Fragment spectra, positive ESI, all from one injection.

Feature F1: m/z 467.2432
strong (>30%): 111.081 [C7H11O+] 139.076 [C8H11O2+] 193.086 [C11H13O3+] 219.102 [C13H15O3+] 301.179 383.185 [C23H27O5+ loss of C5H8O] 384.189
medium (5-30%): 123.081 137.060 [C8H9O2+] 151.075 [C9H11O2+] 153.091 [C9H13O2+] 163.076 [C10H11O2+] 175.076 [C11H11O2+] 177.092 [C11H13O2+] 181.086 [C10H13O3+] 189.091 [C12H13O2+] 189.128 [C13H17O+] 191.107 [C12H15O2+] 205.086 [C12H13O3+] 215.143 [C15H19O+] 217.122 [C14H17O2+] 219.138 [C14H19O2+] 231.138 [C15H19O2+] 233.118 [C14H17O3+] 233.154 [C15H21O2+] 245.118 [C15H17O3+] 259.133 [C16H19O3+] 261.113 [C15H17O4+] 261.150 [C16H21O3+] 275.164 [C17H23O3+ loss of C11H12O3] 287.165 [C18H23O3+ loss of C10H12O3] 289.145 [C17H21O4+ loss of C11H14O2] 299.128 [C18H19O4+ loss of C10H16O2] 341.137 341.176 [C21H25O4+ loss of C7H10O2] 425.233 [C26H33O5+ loss of C2H2O]
Identity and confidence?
Best ion formula, uncertain: C28H35O6+. (p = 0.56). Observed at 5.7 min.

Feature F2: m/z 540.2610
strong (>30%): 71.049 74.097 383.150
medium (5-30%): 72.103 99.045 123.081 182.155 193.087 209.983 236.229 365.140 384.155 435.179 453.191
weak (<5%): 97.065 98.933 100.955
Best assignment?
Small ions: 99.045 C5H7O2+, 74.097 C4H12N+, 71.049 C4H7O+. Observed at 5.7 min.

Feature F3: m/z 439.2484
strong (>30%): 368.199 [C23H28O4+•] 369.203
medium (5-30%): 89.060 133.086 203.107 [C13H15O2+] 219.102 [C13H15O3+] 367.191 [C23H27O4+ loss of C4H8O] 370.207 396.231 [C25H32O4+•] 397.240 [C25H33O4+ loss of C2H2O]
weak (<5%): 71.050 83.049 87.045 107.967 109.065 111.081 123.042 123.080 177.093 177.113 186.960 204.110 220.107 274.157 280.005 283.176 325.145 354.183 355.194 362.253 369.251 378.187 381.205 382.211 398.239 439.248 [C27H35O5+ (precursor)]
Best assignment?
Best ion formula, uncertain: C27H35O5+. A better scan would help confirm this. (p = 0.78). Observed at 5.7 min.

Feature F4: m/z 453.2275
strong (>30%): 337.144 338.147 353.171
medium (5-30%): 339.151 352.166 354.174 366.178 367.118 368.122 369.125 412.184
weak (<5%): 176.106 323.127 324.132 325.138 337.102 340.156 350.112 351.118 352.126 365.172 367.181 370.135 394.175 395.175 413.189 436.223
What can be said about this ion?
Best ion formula, uncertain: C27H33O6+. A better scan would help confirm this. Some main peaks are unassigned, so the spectrum may be mixed. Observed at 5.8 min.

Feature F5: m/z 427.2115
strong (>30%): 165.091 [C10H13O2+] 175.076 [C11H11O2+] 357.170 [C21H25O5+ loss of C4H6O]
medium (5-30%): 123.044 [C7H7O2+] 123.081 166.095 217.123 [C14H17O2+] 221.081 [C12H13O4+] 233.117 [C14H17O3+ loss of C11H14O3] 315.123 [C18H19O5+ loss of C7H12O]
weak (<5%): 53.972 74.995 81.070 95.086 109.065 109.102 [C8H13+] 137.097 147.081 193.087 210.781 218.119 222.084 247.096 261.112 262.121 263.127 316.125 324.326 358.174 375.290 388.053
Annotation?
Best ion formula, uncertain: C25H31O6+. Another ion of the same compound would help confirm this. (p = 0.61). Observed at 5.6 min.

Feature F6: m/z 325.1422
strong (>30%): 213.091 [C14H13O2+ loss of C4H9NaO2] 325.142 [C18H22NaO4+ (precursor)]
medium (5-30%): 55.055 [C4H7+] 68.998 [C3HO2+] 71.050 [C4H7O+] 81.070 [C6H9+] 95.086 [C7H11+] 97.065 [C6H9O+] 101.060 [C5H9O2+] 109.102 [C8H13+] 111.044 [C6H7O2+] 111.081 [C7H11O+] 121.102 [C9H13+] 123.081 131.070 [C6H11O3+ loss of C12H11NaO] 139.076 [C8H11O2+ loss of C10H11NaO2] 151.076 [C9H11O2+ loss of C9H11NaO2] 169.086 [C9H13O3+ loss of C9H9NaO] 179.070 [C10H11O3+ loss of C8H11NaO] 193.932 227.104 [C13H16NaO2+ loss of C5H6O2] 283.133 [C18H19O3+ loss of H3NaO]
What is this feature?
Best ion formula, uncertain: C18H22NaO4+. Another ion of the same compound would help confirm this. (p = 0.88). Observed at 5.7 min.

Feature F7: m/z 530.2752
strong (>30%): 97.029 [C5H5O2+] 111.044 [C6H7O2+] 153.091 [C9H13O2+] 259.133 [C16H19O3+] 287.128 [C17H19O4+] 289.144 [C17H21O4+] 319.154 [C18H23O5+]
medium (5-30%): 107.086 [C8H11+] 109.101 [C8H13+] 125.097 [C8H13O+] 191.071 [C11H11O3+] 193.087 [C11H13O3+] 199.097 [C10H15O4+] 203.071 [C12H11O3+] 209.082 [C11H13O4+] 217.087 [C13H13O3+] 217.122 241.122 [C16H17O2+] 245.080 245.118 [C15H17O3+] 247.097 [C14H15O4+] 247.133 [C15H19O3+] 260.138 261.149 [C16H21O3+] 271.171 273.112 [C16H17O4+] 288.132 289.179 291.122 301.180 [C19H25O3+] 315.160 [C19H23O4+] 320.157 333.170 [C19H25O5+ loss of C10H15NO3] 341.176 [C21H25O4+ loss of C8H15NO4] 383.186 [C23H27O5+ loss of C6H13NO3] 400.150
Identity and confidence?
Best ion formula, uncertain: C29H40NO8+. (p = 0.56). Observed at 5.7 min.

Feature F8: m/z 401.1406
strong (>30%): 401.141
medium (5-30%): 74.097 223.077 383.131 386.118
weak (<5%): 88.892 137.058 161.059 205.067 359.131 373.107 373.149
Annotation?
Neutral losses: H2O to 383.131, C2H2O to 359.131. Small ions: 74.097 C4H12N+. Observed at 5.7 min.

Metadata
Organism or sample type: Homo sapiens
MS platform: Q Exactive
Sample: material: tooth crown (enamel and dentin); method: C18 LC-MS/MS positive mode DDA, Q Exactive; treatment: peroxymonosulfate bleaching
Data set: phase 3 300 human teeth samples
